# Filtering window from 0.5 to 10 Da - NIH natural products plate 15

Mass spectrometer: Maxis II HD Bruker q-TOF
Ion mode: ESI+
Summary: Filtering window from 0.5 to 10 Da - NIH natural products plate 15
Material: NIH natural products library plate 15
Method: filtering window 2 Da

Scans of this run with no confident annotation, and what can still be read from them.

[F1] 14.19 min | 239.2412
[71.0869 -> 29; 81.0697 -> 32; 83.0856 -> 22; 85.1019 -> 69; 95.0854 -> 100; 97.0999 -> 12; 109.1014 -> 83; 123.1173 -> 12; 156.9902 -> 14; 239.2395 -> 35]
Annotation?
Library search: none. No formula scored well.

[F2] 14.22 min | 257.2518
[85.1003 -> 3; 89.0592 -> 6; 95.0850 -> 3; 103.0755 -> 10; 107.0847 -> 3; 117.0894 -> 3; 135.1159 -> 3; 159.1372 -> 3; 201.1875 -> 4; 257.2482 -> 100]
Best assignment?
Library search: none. No formula scored well. Precursor loses C4H8 to 201.1875.

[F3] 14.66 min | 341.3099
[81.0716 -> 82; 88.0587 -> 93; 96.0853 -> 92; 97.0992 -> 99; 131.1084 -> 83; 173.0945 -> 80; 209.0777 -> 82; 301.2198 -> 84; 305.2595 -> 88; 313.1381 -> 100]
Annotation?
Best ion formula, uncertain: C21H41O3+. A better scan would help confirm this.

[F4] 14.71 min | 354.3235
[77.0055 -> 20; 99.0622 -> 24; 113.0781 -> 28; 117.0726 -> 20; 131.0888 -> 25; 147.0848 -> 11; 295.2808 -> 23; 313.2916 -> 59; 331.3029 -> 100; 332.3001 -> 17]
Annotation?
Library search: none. No formula scored well.

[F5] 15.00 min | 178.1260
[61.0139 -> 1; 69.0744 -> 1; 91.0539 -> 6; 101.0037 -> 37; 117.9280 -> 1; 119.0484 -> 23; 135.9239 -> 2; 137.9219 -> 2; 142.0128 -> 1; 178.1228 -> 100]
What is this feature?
Best ion formula, uncertain: C11H16NO+.

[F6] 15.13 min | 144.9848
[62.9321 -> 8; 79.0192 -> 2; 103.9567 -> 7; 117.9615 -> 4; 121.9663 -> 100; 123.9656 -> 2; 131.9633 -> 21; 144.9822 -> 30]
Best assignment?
Probably not a sample metabolite as such: chromium adduct ion, CrC2H7NO3+. A better scan would help confirm this.

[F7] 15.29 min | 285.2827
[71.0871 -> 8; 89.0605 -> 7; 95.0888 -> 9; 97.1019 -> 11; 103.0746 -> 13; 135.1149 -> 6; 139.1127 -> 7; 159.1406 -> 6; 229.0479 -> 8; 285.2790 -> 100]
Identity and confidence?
Ion formula C18H37O2+; adduct and structure open. A better scan would help confirm this.

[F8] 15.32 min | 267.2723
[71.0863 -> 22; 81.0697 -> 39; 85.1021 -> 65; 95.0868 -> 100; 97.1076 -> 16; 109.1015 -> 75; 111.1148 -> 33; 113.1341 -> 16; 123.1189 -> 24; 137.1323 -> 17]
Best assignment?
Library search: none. No formula scored well.
